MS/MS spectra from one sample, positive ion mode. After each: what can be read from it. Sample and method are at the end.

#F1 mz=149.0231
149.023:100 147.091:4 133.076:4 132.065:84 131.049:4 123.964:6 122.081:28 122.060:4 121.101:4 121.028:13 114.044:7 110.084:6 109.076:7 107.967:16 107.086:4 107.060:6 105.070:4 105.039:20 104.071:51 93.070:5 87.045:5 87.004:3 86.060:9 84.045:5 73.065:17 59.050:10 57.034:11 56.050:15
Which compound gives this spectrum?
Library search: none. No confident formula. Low-mass fragments fit 87.045 C4H7O2+, 86.060 C4H8NO+, 84.045 C4H6NO+, 57.034 C3H5O+. It comes off at 773 s.

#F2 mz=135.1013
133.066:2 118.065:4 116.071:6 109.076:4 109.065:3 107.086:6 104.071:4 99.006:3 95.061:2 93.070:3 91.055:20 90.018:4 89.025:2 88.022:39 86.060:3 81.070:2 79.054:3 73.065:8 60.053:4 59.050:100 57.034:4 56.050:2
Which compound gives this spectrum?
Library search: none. No confident formula. Low-mass fragments fit 73.065 C4H9O+, 59.050 C3H7O+. It comes off at 773 s.

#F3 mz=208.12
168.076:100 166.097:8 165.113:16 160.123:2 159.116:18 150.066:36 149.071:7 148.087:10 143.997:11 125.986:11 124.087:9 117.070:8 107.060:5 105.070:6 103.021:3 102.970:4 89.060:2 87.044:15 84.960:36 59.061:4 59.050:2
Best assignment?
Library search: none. No confident formula. Low-mass fragments fit 124.087 C6H10N3+, 107.060 C6H7N2+, 87.044 C4H7O2+. It comes off at 774 s.

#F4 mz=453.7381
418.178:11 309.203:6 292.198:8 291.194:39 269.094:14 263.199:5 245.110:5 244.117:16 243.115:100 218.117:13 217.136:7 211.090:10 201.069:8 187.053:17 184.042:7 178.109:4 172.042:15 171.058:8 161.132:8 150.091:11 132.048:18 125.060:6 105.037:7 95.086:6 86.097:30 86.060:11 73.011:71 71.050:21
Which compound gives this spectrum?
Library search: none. No confident formula. Low-mass fragments fit 95.086 C7H11+, 86.097 C5H12N+, 86.060 C4H8NO+, 71.050 C4H7O+. It comes off at 774 s.

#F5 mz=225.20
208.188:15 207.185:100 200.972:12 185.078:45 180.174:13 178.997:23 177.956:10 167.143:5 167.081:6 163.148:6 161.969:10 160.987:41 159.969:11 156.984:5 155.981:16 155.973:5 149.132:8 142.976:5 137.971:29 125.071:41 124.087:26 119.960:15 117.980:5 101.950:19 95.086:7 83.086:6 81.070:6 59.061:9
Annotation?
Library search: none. No confident formula. It comes off at 776 s.

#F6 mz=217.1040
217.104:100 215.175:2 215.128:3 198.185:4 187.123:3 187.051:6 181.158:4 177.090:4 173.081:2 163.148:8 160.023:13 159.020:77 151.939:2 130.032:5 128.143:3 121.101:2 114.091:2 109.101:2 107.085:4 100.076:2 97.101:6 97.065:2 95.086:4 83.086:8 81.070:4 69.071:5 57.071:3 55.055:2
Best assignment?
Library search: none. No confident formula. Low-mass fragments fit 81.070 C6H9+. It comes off at 777 s.

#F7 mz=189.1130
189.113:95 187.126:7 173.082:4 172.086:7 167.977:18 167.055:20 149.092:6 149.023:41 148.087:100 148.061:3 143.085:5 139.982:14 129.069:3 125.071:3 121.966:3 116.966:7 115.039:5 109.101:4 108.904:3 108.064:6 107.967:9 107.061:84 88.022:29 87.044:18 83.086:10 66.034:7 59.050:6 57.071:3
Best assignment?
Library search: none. No confident formula. Low-mass fragments fit 115.039 C5H7O3+, 107.061 C6H7N2+, 87.044 C4H7O2+, 83.086 C6H11+, 66.034 C4H4N+, 59.050 C3H7O+. It comes off at 777 s.

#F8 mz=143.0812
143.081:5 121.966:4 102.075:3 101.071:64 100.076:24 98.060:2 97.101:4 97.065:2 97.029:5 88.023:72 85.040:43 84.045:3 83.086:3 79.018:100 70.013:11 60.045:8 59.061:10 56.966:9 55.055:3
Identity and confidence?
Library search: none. No confident formula. Low-mass fragments fit 101.071 C4H9N2O+, 100.076 C5H10NO+, 85.040 C3H5N2O+, 60.045 C2H6NO+, 59.061 C2H7N2+. It comes off at 777 s.

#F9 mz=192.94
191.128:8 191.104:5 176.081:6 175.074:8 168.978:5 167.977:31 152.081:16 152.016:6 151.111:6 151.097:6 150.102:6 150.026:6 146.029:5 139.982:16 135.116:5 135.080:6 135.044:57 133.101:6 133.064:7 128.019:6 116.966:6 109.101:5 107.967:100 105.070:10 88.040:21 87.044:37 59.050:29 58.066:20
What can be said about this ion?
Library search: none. No confident formula. It comes off at 778 s.

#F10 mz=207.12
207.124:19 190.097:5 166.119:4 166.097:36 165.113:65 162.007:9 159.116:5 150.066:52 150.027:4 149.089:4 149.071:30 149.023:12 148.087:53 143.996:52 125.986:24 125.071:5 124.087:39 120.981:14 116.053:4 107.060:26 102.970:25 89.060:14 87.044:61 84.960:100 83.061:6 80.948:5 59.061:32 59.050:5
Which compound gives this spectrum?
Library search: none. No confident formula. Low-mass fragments fit 124.087 C6H10N3+. It comes off at 780 s.

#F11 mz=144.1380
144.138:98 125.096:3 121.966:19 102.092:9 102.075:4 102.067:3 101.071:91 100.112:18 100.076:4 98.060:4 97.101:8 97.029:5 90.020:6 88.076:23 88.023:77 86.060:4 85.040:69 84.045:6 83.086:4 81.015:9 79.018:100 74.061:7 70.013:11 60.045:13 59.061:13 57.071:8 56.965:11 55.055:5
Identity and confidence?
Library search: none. No confident formula. Low-mass fragments fit 102.092 C5H12NO+, 100.112 C6H14N+, 97.101 C7H13+, 88.076 C4H10NO+, 74.061 C3H8NO+, 60.045 C2H6NO+, 57.071 C4H9+. It comes off at 781 s.

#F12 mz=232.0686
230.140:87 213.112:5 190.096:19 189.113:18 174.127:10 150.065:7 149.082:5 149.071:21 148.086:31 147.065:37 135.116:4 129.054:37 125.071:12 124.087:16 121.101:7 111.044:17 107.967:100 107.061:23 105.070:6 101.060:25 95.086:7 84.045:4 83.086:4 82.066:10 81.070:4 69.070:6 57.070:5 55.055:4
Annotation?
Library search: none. No confident formula. Low-mass fragments fit 149.071 C8H9N2O+, 125.071 C6H9N2O+, 124.087 C6H10N3+, 111.044 C6H7O2+, 107.061 C6H7N2+, 101.060 C5H9O2+, 82.066 C5H8N+, 69.070 C5H9+. It comes off at 781 s.

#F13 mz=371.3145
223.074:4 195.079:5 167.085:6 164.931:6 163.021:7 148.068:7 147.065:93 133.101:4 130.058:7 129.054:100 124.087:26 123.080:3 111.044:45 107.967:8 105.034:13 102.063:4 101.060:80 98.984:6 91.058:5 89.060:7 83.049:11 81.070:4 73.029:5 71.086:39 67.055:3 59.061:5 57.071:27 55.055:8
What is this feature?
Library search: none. No confident formula. Low-mass fragments fit 124.087 C6H10N3+, 111.044 C6H7O2+, 101.060 C5H9O2+, 89.060 C4H9O2+, 83.049 C5H7O+, 71.086 C5H11+, 57.071 C4H9+, 55.055 C4H7+. It comes off at 782 s.

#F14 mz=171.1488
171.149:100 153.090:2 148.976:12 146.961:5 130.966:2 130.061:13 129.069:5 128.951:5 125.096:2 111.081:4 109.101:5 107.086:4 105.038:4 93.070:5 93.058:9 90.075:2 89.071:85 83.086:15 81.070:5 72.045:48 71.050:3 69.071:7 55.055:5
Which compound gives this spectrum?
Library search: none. No confident formula. Low-mass fragments fit 109.101 C8H13+, 89.071 C3H9N2O+, 83.086 C6H11+, 81.070 C6H9+, 72.045 C3H6NO+, 69.071 C5H9+, 55.055 C4H7+. It comes off at 783 s.

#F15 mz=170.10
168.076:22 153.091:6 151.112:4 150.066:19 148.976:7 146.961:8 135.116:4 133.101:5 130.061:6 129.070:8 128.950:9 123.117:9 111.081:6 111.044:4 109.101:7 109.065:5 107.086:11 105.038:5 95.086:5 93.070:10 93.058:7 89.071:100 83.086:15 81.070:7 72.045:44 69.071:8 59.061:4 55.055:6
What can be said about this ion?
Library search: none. No confident formula. Low-mass fragments fit 123.117 C9H15+, 109.101 C8H13+, 107.086 C8H11+, 95.086 C7H11+, 93.070 C7H9+, 89.071 C3H9N2O+, 83.086 C6H11+, 81.070 C6H9+, 69.071 C5H9+, 55.055 C4H7+. It comes off at 783 s.

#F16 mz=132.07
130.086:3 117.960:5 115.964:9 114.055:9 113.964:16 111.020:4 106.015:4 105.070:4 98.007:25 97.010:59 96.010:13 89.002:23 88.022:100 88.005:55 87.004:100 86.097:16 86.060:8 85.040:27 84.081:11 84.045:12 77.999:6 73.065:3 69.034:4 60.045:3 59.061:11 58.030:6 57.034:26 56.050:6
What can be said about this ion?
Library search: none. No confident formula. Low-mass fragments fit 86.097 C5H12N+, 84.081 C5H10N+. It comes off at 783 s.

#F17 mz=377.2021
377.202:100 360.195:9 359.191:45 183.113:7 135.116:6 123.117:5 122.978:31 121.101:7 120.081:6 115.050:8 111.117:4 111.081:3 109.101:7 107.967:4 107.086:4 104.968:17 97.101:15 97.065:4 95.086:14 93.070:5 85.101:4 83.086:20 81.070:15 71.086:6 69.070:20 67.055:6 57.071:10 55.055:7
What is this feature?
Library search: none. No confident formula. Low-mass fragments fit 123.117 C9H15+, 120.081 C8H10N+, 115.050 C4H7N2O2+, 111.117 C8H15+, 111.081 C7H11O+, 109.101 C8H13+, 107.086 C8H11+, 97.101 C7H13+, 97.065 C6H9O+, 95.086 C7H11+, 93.070 C7H9+, 85.101 C6H13+, 83.086 C6H11+, 81.070 C6H9+, 71.086 C5H11+, 69.070 C5H9+, 67.055 C5H7+, 57.071 C4H9+, 55.055 C4H7+. It comes off at 783 s.

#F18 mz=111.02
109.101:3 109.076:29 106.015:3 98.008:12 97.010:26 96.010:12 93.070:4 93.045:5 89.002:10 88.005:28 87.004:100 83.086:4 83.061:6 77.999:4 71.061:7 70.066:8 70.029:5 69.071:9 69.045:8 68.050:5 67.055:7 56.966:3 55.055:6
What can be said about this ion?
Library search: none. No confident formula. It comes off at 785 s.

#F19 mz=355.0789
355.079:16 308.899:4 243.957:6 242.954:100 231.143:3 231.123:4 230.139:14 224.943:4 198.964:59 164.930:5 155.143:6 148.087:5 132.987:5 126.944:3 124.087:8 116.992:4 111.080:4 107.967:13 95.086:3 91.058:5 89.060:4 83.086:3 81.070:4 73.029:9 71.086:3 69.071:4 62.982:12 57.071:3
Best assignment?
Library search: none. No confident formula. Low-mass fragments fit 124.087 C6H10N3+, 73.029 C3H5O2+. It comes off at 785 s.

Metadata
Organism or sample type: Nostoc punctiforme
MS platform: Q Exactive
Preparation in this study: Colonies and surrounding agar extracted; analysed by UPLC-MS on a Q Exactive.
Sample metadata: medium: BG11 agar (with nitrogen); genotype: wild type; strain: ATCC 29133 (PCC 73102); extract: colony and surrounding agar
Study: Nostoc punctiforme ATCC 29133
Repository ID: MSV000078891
